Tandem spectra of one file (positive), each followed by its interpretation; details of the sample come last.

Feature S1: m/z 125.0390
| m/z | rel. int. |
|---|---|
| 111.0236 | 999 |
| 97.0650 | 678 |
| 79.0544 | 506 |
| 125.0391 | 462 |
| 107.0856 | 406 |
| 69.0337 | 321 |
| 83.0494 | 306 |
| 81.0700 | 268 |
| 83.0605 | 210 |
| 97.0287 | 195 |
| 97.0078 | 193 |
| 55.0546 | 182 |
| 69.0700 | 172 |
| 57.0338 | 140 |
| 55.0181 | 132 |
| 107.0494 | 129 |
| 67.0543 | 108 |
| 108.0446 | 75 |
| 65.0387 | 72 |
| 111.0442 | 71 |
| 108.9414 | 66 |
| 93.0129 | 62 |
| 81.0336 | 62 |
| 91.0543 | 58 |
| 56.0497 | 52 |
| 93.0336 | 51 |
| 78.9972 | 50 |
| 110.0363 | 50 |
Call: Losses from the precursor: C2H4 to 97.0078. tR 11.1 min.

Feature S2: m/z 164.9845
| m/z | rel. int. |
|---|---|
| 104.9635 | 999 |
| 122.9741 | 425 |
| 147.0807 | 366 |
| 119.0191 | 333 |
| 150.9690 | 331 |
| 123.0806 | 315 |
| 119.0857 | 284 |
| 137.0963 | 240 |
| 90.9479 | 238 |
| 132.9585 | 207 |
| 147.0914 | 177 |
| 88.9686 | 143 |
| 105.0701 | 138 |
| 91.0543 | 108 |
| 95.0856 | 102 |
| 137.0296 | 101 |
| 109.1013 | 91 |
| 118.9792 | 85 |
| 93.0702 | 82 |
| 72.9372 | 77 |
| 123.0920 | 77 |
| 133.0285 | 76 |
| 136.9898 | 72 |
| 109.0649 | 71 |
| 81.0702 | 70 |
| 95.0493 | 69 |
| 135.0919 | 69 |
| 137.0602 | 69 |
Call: Probably not a sample metabolite as such: iron adduct ion, FeC3H9O4+. A better scan would help confirm this. Confidence 0.95. tR 11.1 min.

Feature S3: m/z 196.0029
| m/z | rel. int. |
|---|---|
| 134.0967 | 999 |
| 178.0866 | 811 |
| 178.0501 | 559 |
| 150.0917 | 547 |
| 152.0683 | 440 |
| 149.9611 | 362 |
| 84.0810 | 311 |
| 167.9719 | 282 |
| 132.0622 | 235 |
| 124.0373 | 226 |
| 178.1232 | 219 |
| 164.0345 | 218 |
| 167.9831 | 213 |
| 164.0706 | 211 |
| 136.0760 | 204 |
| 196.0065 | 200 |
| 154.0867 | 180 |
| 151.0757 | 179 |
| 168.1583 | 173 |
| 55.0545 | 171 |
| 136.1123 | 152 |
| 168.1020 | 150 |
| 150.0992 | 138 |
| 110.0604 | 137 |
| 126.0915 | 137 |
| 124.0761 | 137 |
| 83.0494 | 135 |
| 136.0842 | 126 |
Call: Probably not a sample metabolite as such: iron adduct ion, FeC4H12O5+. A better scan would help confirm this. Confidence 0.95. tR 11.1 min.

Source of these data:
MS platform: Q Exactive HF
Sample metadata: material: river surface water; extract: solid-phase extraction (HLB disk), acetonitrile/water 10:90; method: LC-HRMS Q Exactive HF, positive mode; setting: river, Luxembourg monitoring
Project: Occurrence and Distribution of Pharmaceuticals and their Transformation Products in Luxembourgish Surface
